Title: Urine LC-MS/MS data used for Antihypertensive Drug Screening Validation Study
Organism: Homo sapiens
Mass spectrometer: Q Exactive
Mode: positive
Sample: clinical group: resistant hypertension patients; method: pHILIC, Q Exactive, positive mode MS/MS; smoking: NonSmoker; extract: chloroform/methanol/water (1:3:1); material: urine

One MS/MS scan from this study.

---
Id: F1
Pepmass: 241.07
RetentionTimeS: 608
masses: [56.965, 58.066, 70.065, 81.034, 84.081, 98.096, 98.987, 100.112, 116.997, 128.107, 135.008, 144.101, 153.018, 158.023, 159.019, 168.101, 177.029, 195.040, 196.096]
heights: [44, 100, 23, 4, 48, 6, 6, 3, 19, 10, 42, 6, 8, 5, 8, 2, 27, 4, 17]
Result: Small ions: 70.065 C4H8N+, 58.066 C3H8N+. Commonly read as 70.065 (proline immonium), though other structures fit. Formula: undetermined. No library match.
